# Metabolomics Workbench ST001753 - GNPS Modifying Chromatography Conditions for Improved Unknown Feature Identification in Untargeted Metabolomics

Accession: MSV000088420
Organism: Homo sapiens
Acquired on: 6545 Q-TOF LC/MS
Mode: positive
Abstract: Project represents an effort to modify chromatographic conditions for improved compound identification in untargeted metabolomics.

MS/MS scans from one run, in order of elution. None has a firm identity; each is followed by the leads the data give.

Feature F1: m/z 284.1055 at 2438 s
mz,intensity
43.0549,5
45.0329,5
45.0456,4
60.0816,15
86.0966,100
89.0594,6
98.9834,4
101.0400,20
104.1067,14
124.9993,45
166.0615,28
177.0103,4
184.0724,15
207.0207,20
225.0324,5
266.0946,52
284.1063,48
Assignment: Neutral losses: H2O to 266.0946. Candidate ion formulas, none certain: C13H19NO4P+, score 0.69. If right, neutral C13H18NO4P, [M+H]+. Under C13H19NO4P+: assigned ions: 266.0946 C13H17NO3P+, 225.0324 C10H10O4P+, 207.0207 C10H8O3P+, 184.0724 C5H15NO4P+, 166.0615 C5H13NO3P+, 124.9993 C2H6O4P+, 104.1067 C5H14NO+, 98.9834 H4O4P+, 86.0966 C5H12N+, 60.0816 C3H10N+, 45.0329 C2H5O+, 43.0549 C3H7+. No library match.

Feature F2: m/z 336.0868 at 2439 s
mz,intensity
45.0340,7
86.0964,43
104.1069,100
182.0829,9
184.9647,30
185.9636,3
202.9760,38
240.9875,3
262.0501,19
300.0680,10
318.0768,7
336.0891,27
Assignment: By mass alone: 104.1069 C5H14NO+, 86.0964 C5H12N+, 45.0340 C2H5O+. No confident formula. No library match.

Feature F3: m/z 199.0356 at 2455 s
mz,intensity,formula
43.0545,5,C3H7+
45.0333,12,C2H5O+
57.0342,10,C3H5O+
98.9842,22,H4O4P+
124.1092,5,
124.9995,100,C2H6O4P+ (C3H6O2 lost)
Assignment: Best ion formula, uncertain: C5H12O6P+.

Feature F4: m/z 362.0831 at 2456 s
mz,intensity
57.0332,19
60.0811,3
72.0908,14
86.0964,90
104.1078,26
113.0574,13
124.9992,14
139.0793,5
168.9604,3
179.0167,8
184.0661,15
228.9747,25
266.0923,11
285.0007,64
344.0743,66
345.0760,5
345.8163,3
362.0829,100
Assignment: Neutral losses: H2O to 344.0743. By mass alone: 104.1078 C5H14NO+, 86.0964 C5H12N+, 57.0332 C3H5O+. Candidate ion formulas, none certain: C13H20N3O5S2+, score 0.19. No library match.

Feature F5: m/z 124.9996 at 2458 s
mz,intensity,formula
42.0344,3,
45.0339,70,C2H5O+ (HPO3 lost)
80.9733,56,H2O3P+ (C2H4O lost)
84.0440,5,
98.9842,100,H4O4P+ (C2H2 lost)
124.9987,10,C2H6O4P+ (precursor)
Assignment: Likely formula C2H5O4P ([M+H]+, ion C2H6O4P+).
Candidates, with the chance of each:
- O=P1(O)OCCO1 as [M+H]+, p=0.22
- 2-Hydroxyethyl phosphate, O=P(O)(O)OCCO as [M+H-H2O]+, p=0.08
- none of these, p=0.70

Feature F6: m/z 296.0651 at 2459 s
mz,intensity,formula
86.0966,21,C5H12N+
104.1071,100,C5H14NO+ choline
236.9913,16,C5H11KO6P+ (piece *CCOP(=O)([O-])OCC(O)CO)
296.0644,9,C8H20KNO6P+ (precursor)
Assignment: [M+K]+ of C8H20NO6P, probably Glycero-3-phosphocholine, C[N+](C)(C)CCOP(=O)([O-])OCC(O)CO. Class: Glycerophospholipids.
Candidates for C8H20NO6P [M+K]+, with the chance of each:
- Glycero-3-phosphocholine, C[N+](C)(C)CCOP(=O)([O-])OCC(O)CO, p=0.87
- none of these, p=0.13

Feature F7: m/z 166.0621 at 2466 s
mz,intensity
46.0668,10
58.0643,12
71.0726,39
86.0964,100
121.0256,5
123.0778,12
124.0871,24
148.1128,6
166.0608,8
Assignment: Neutral losses: HPO3 to 86.0964. By mass alone: 86.0964 C5H12N+, 58.0643 C3H8N+. Candidate ion formulas, none certain: C5H13NO3P+, score 0.38. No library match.

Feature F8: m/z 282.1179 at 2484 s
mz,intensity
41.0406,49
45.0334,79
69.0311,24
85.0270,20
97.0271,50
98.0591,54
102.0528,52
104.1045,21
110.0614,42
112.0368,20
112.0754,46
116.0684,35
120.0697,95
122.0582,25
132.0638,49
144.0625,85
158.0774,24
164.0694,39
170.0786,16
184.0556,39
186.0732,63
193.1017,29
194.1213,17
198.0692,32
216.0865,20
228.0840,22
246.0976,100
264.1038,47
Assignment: Best ion formula, uncertain: C10H20NO8+.

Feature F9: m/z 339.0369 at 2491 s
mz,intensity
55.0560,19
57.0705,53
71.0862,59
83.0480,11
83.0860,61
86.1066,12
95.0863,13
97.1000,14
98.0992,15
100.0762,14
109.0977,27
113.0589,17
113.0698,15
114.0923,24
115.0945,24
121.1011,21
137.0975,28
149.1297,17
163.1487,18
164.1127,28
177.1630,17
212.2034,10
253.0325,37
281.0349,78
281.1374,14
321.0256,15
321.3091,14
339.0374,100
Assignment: Neutral losses: H2O to 321.0256. By mass alone: 121.1011 C9H13+, 114.0923 C6H12NO+, 97.1000 C7H13+, 95.0863 C7H11+, 83.0860 C6H11+, 71.0862 C5H11+, 57.0705 C4H9+. No confident formula. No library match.

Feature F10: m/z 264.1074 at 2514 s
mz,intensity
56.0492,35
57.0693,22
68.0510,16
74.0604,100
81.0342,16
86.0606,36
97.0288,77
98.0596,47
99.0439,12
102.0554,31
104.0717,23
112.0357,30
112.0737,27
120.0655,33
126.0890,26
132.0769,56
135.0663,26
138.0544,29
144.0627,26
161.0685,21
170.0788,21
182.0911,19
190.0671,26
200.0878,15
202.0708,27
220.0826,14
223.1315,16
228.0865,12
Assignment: Neutral losses: 2 H2O to 228.0865, C5H7NO3 to 135.0663, C6H10O5 to 102.0554. Candidate ion formulas, none certain: C10H18NO7+, score 0.54. If right, neutral C10H17NO7, [M+H]+. Under C10H18NO7+: assigned ions: 228.0865 C10H14NO5+, 220.0826 C8H14NO6+, 202.0708 C8H12NO5+, 138.0544 C7H8NO2+, 135.0663 C5H11O4+, 120.0655 C4H10NO3+, 104.0717 C4H10NO2+, 102.0554 C4H8NO2+, 99.0439 C5H7O2+, 98.0596 C5H8NO+, 97.0288 C5H5O2+, 86.0606 C4H8NO+, 81.0342 C5H5O+, 74.0604 C3H8NO+, 57.0693 C4H9+, 56.0492 C3H6N+. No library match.

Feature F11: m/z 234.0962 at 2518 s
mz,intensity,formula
43.0181,23,C2H3O+
44.0499,39,C2H6N+
45.0343,15,C2H5O+
56.0495,35,C3H6N+
57.0696,20,C4H9+
58.0662,27,C3H8N+
69.0578,19,
71.0486,17,C4H7O+
74.0607,28,C3H8NO+
84.0437,26,C4H6NO+
86.0600,48,C4H8NO+
87.0322,63,
95.0489,22,C6H7O+
97.0285,100,C5H5O2+
102.0552,64,C4H8NO2+
112.0385,31,C5H6NO2+
115.0629,13,
122.0595,53,C7H8NO+
126.0538,41,C6H8NO2+
128.0717,20,C6H10NO2+
130.0486,23,C5H8NO3+
132.0634,25,
143.0565,67,
144.0665,28,C6H10NO3+ (C3H6O3 lost)
168.0643,19,C8H10NO3+ (CH6O3 lost)
170.0800,68,C8H12NO3+ (CH2O2 + H2O lost)
176.0825,19,
188.0894,20,
Assignment: Likely formula C9H15NO6 ([M+H]+, ion C9H16NO6+).

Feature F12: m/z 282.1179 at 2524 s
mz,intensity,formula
42.0344,70,C2H4N+
44.0482,18,C2H6N+
45.0344,49,C2H5O+
73.0464,15,
74.0618,28,
81.0329,25,C5H5O+
82.0654,42,C5H8N+
88.0386,23,C3H6NO2+
95.0866,24,C7H11+
97.0275,47,C5H5O2+
102.0532,41,
110.0583,32,
112.0785,24,
116.0669,16,
120.0667,54,C4H10NO3+
127.0423,29,C9H5N+•
132.0644,31,C5H10NO3+
144.0653,100,C6H10NO3+
162.0766,27,C6H12NO4+
186.0759,39,C8H12NO4+ (C2H8O4 lost)
200.0832,26,
202.0664,32,
208.1013,19,
211.0768,34,
220.0781,14,
228.0861,26,C10H14NO5+ (3 H2O lost)
246.0952,83,C10H16NO6+ (2 H2O lost)
264.1123,23,
Assignment: Likely formula C10H19NO8 ([M+H]+, ion C10H20NO8+).
Candidates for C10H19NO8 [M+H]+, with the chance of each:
- N-(3,4,5,6,7,8-hexahydroxy-1-oxooctan-2-yl)acetamide, CC(=O)NC(C=O)C(O)C(O)C(O)C(O)C(O)CO, p=0.20
- none of these, p=0.80

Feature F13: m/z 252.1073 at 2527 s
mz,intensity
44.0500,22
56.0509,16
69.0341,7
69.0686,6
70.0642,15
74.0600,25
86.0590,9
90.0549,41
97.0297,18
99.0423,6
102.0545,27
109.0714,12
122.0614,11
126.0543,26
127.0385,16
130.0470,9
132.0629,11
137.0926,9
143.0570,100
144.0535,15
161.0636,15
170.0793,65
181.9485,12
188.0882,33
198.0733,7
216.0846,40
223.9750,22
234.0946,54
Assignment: Best ion formula, uncertain: C9H18NO7+. This scan alone may not settle the call.

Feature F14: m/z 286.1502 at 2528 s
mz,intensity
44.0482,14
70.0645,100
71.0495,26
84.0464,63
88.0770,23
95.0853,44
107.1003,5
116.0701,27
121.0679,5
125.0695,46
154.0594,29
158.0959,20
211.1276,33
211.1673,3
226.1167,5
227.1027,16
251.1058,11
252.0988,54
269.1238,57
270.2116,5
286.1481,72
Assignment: Neutral losses: NH3 to 269.1238. By mass alone: 158.0959 C11H12N+, 116.0701 C5H10NO2+, 95.0853 C7H11+, 70.0645 C4H8N+, 44.0482 C2H6N+. No confident formula. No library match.

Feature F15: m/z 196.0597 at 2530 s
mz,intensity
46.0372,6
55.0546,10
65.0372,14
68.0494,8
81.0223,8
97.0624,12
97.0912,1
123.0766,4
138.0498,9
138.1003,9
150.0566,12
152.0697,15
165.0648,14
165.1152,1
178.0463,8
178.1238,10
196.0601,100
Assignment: Likely formula C9H9NO4 ([M+H]+, ion C9H10NO4+).

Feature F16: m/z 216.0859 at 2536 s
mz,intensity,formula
53.0390,49,C4H5+
55.0535,29,C4H7+
61.0282,36,C2H5O2+
82.0657,33,C5H8N+
84.0431,29,C4H6NO+
90.0473,37,C7H6+•
96.0795,44,C6H10N+
97.0287,100,C5H5O2+
101.0255,30,
112.0359,20,
112.0951,11,
122.0623,62,
140.0707,55,C7H10NO2+ (C2H4O3 lost)
142.0885,10,
143.0819,34,
149.0799,11,C6H13O4+ (C3HNO lost)
152.0680,34,
168.0626,27,
170.0803,71,C8H12NO3+ (CH2O2 lost)
198.0763,18,C9H12NO4+ (H2O lost)
198.1877,17,
Assignment: Best ion formula, uncertain: C9H14NO5+.

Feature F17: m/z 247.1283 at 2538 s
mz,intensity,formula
43.0552,17,C3H7+
55.0536,6,C4H7+
56.0499,12,C3H6N+
72.0807,100,C4H10N+
73.0467,5,
75.0533,5,
84.0442,80,C4H6NO+
118.0876,22,
124.0864,29,
130.0527,12,C8H6N2+•
156.0985,23,
184.0948,20,
230.0990,9,
247.1248,8,
Assignment: [M+H]+ of C10H18N2O5; best candidate, uncertain: gamma-glutamylvaline, CC(C)C(NC(=O)CCC(N)C(=O)O)C(=O)O. Class: Carboxylic acids and derivatives.
Candidates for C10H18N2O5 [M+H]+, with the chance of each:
- gamma-glutamylvaline, CC(C)C(NC(=O)CCC(N)C(=O)O)C(=O)O, p=0.69
- 2-amino-5-[[(1S)-1-carboxybutyl]amino]-5-oxopentanoic acid, CCCC(NC(=O)CCC(N)C(=O)O)C(=O)O, p=0.04
- none of these, p=0.27

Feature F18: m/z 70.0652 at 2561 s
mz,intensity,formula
41.0395,18,C3H5+ (CH3N lost)
43.0415,5,
43.0551,22,C3H7+ (HCN lost)
44.0503,4,C2H6N+ (C2H2 lost)
53.0382,8,C4H5+ (NH3 lost)
54.0345,6,C3H4N+ (CH4 lost)
56.0511,2,
68.0496,13,
70.0652,100,C4H8N+ (precursor)
Assignment: Likely formula C4H7N ([M+H]+, ion C4H8N+).

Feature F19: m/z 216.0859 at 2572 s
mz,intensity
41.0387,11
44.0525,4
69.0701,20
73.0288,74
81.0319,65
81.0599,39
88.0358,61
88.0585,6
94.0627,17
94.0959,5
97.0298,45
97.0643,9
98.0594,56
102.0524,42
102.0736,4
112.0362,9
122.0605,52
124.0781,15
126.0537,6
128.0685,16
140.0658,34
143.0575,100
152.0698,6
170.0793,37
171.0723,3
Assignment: Best ion formula, uncertain: C9H14NO5+.
